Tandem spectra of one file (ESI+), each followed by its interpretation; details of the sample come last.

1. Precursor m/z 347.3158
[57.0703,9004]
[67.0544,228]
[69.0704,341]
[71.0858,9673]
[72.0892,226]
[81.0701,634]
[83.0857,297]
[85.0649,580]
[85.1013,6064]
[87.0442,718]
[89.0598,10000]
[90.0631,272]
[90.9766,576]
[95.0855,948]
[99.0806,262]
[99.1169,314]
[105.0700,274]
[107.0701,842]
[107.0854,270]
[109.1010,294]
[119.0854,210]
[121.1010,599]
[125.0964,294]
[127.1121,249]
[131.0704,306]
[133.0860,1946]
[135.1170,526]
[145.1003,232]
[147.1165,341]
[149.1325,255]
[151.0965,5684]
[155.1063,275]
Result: Tentatively 2-[2-(2-tetradecoxyethoxy)ethoxy]ethanol, CCCCCCCCCCCCCCOCCOCCOCCO or a related isomer (C20H42O4, [M+H]+). tR 289 s.
Peak formulas, by exact mass: 57.0703 C4H9+ | 71.0858 C5H11+ | 81.0701 C6H9+ | 85.0649 C5H9O+ | 85.1013 C6H13+ | 87.0442 C4H7O2+ | 95.0855 C7H11+ | 107.0701 C4H11O3+ | 135.1170 C10H15+ | 151.0965 C6H15O4+
Chance of each structure for C20H42O4 [M+H]+: 2-[2-(2-tetradecoxyethoxy)ethoxy]ethanol, CCCCCCCCCCCCCCOCCOCCOCCO, p=69% | not listed, p=31%

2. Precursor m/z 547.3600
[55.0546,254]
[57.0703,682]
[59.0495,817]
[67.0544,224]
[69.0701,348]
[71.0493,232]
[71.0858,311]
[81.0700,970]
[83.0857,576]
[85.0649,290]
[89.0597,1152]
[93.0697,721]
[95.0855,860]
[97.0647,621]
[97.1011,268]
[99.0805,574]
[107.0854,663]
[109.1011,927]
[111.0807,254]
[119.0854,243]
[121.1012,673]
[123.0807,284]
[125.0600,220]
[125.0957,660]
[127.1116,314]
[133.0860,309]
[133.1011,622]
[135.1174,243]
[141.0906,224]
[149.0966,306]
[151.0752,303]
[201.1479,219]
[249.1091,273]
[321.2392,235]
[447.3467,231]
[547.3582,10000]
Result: Ion C27H56KO8+, likely [M+K]+ of C27H56O8; structure open. Another ion of the same compound would help confirm this. tR 289 s.
Peak formulas, by exact mass: 55.0546 C4H7+ | 57.0703 C4H9+ | 59.0495 C3H7O+ | 67.0544 C5H7+ | 69.0701 C5H9+ | 71.0493 C4H7O+ | 71.0858 C5H11+ | 81.0700 C6H9+ | 83.0857 C6H11+ | 85.0649 C5H9O+ | 93.0697 C7H9+ | 95.0855 C7H11+ | 97.0647 C6H9O+ | 97.1011 C7H13+ | 99.0805 C6H11O+ | 107.0854 C8H11+ | 109.1011 C8H13+ | 111.0807 C7H11O+ | 119.0854 C9H11+ | 125.0600 C7H9O2+ | 127.1116 C8H15O+ | 135.1174 C10H15+ | 141.0906 C8H13O2+ | 151.0752 C9H11O2+ | 201.1479 C11H21O3+ | 547.3582 precursor

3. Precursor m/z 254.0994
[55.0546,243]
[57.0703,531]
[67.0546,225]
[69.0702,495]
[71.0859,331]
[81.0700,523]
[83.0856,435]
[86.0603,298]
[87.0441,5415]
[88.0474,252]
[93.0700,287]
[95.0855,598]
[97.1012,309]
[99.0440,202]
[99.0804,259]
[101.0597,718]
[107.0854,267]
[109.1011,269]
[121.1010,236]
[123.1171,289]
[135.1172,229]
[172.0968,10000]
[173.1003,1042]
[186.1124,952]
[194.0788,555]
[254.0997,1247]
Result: Tentatively 2-[acetyl(2-acetyloxyethyl)amino]ethyl acetate, CC(=O)OCCN(CCOC(C)=O)C(C)=O (C10H17NO5, [M+Na]+). tR 289 s.
Peak formulas, by exact mass: 57.0703 C4H9+ | 69.0702 C5H9+ | 81.0700 C6H9+ | 83.0856 C6H11+ | 87.0441 C4H7O2+ | 95.0855 C7H11+ | 101.0597 C5H9O2+ | 172.0968 C8H14NO3+ | 186.1124 C9H16NO3+ | 194.0788 C8H13NNaO3+ | 254.0997 precursor
Chance of each structure for C10H17NO5 [M+Na]+: 2-[acetyl(2-acetyloxyethyl)amino]ethyl acetate, CC(=O)OCCN(CCOC(C)=O)C(C)=O, p=62% | not listed, p=38%

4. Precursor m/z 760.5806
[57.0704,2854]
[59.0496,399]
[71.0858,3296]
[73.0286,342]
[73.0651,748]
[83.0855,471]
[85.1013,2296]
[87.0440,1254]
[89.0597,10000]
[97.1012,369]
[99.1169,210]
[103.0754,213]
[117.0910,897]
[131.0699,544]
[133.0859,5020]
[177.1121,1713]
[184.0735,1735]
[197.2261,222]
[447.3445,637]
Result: Tentatively CCCCCCCCCCCCCCOCCOCCOCCOCCOCCOCCOCCOCCOCCOCCOCCOCCO or a related isomer (C38H78O13, [M+NH4]+). Likely class: Organooxygen compounds. tR 291 s.
Peak formulas, by exact mass: 57.0704 C4H9+ | 71.0858 C5H11+ | 73.0651 C4H9O+ | 83.0855 C6H11+ | 85.1013 C6H13+ | 87.0440 C4H7O2+ | 89.0597 C4H9O2+ | 117.0910 C6H13O2+ | 131.0699 C6H11O3+ | 177.1121 C8H17O4+
Chance of each structure for C38H78O13 [M+NH4]+: CCCCCCCCCCCCCCOCCOCCOCCOCCOCCOCCOCCOCCOCCOCCOCCOCCO, p=52% | not listed, p=48%

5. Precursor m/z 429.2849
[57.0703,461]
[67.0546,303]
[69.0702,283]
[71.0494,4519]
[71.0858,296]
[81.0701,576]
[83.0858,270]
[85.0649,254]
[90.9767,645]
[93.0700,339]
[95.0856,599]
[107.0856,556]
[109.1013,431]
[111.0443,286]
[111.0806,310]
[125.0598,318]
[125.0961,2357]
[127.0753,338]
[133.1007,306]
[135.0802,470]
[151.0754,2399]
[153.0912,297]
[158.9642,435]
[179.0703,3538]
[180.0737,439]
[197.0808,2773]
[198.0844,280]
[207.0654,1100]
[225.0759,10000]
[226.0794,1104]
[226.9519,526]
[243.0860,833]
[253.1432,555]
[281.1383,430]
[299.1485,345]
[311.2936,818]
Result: Ion C23H41O7+, likely [M+H]+ of C23H40O7; structure open. tR 291 s.
Peak formulas, by exact mass: 57.0703 C4H9+ | 71.0494 C4H7O+ | 81.0701 C6H9+ | 95.0856 C7H11+ | 107.0856 C8H11+ | 109.1013 C8H13+ | 151.0754 C9H11O2+ | 179.0703 C10H11O3+ | 197.0808 C10H13O4+ | 207.0654 C11H11O4+ | 225.0759 C11H13O5+ | 243.0860 C11H15O6+ | 253.1432 C14H21O4+ | 311.2936 C20H39O2+

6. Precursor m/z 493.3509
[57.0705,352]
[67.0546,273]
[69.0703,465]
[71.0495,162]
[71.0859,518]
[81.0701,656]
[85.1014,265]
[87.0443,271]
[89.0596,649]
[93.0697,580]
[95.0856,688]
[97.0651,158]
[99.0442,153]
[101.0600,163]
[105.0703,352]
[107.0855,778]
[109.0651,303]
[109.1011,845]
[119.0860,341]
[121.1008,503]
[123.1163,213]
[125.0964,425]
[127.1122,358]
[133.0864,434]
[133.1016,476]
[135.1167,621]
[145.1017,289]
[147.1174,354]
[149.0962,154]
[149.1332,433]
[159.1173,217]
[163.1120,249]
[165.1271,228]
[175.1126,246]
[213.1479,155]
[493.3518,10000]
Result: Small ions: 159.1173 C12H15+, 149.1332 C11H17+, 147.1174 C11H15+, 145.1017 C11H13+, 135.1167 C10H15+, 119.0860 C9H11+, 109.1011 C8H13+, 107.0855 C8H11+, 105.0703 C8H9+, 95.0856 C7H11+, 93.0697 C7H9+, 89.0596 C4H9O2+, 87.0443 C4H7O2+, 85.1014 C6H13+, 81.0701 C6H9+, 71.0859 C5H11+, 69.0703 C5H9+, 67.0546 C5H7+, 57.0705 C4H9+. Commonly read as 89.0596 (polyethylene glycol unit), though other structures fit. Ranked ion formulas (unconfirmed): C29H49O6+ (score 0.48, explains 100%). tR 291 s.

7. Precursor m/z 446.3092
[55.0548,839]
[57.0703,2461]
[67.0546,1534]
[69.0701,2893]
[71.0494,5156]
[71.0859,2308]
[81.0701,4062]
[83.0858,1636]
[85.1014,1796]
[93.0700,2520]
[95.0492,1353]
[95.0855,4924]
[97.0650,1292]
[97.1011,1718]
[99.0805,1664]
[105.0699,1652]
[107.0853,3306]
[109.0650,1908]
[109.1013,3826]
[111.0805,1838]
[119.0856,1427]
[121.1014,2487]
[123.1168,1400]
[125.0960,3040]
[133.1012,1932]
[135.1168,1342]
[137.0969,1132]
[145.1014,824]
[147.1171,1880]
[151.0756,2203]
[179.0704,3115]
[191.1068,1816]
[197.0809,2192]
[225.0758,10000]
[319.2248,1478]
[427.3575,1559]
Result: Ion C23H44NO7+, likely [M+NH4]+ of C23H40O7; structure open. This scan alone may not settle the call. tR 292 s.
Peak formulas, by exact mass: 55.0548 C4H7+ | 57.0703 C4H9+ | 67.0546 C5H7+ | 69.0701 C5H9+ | 71.0494 C4H7O+ | 71.0859 C5H11+ | 81.0701 C6H9+ | 83.0858 C6H11+ | 85.1014 C6H13+ | 93.0700 C7H9+ | 95.0492 C6H7O+ | 95.0855 C7H11+ | 97.0650 C6H9O+ | 97.1011 C7H13+ | 99.0805 C6H11O+ | 105.0699 C8H9+ | 107.0853 C8H11+ | 109.0650 C7H9O+ | 109.1013 C8H13+ | 111.0805 C7H11O+ | 119.0856 C9H11+ | 123.1168 C9H15+ | 135.1168 C10H15+ | 137.0969 C9H13O+ | 145.1014 C11H13+ | 147.1171 C11H15+ | 151.0756 C9H11O2+ | 179.0704 C10H11O3+ | 191.1068 C12H15O2+ | 197.0809 C10H13O4+ | 225.0758 C11H13O5+ | 319.2248 C20H31O3+

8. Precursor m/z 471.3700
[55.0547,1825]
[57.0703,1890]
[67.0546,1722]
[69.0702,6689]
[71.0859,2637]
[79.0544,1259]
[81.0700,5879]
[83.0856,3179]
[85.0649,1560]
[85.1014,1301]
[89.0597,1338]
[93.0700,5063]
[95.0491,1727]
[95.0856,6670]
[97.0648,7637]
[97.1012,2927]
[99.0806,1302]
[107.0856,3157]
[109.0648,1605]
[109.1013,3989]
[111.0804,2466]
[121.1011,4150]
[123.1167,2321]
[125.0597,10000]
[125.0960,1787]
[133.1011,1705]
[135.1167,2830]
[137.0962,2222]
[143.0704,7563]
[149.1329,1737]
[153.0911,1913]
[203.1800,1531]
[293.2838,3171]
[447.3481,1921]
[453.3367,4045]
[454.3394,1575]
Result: Small ions: 149.1329 C11H17+, 135.1167 C10H15+, 123.1167 C9H15+, 109.1013 C8H13+, 107.0856 C8H11+, 97.1012 C7H13+, 95.0856 C7H11+, 93.0700 C7H9+, 89.0597 C4H9O2+, 85.1014 C6H13+, 83.0856 C6H11+, 81.0700 C6H9+, 79.0544 C6H7+, 71.0859 C5H11+, 69.0702 C5H9+, 67.0546 C5H7+, 57.0703 C4H9+, 55.0547 C4H7+. Ranked ion formulas (unconfirmed): C27H51O6+ (score 0.21, explains 92%). tR 292 s.

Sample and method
Organism or sample type: Homo sapiens
MS platform: Q Exactive
Study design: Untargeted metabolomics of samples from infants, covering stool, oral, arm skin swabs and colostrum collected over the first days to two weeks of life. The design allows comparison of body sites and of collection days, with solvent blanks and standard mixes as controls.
Run details: material: oral cavity swab; extract: ethanol-water (9:1); method: C18 reverse phase, positive ESI, Q Exactive; time: day 3
Keywords: SEED, untargeted metabolomics, fecal
MassIVE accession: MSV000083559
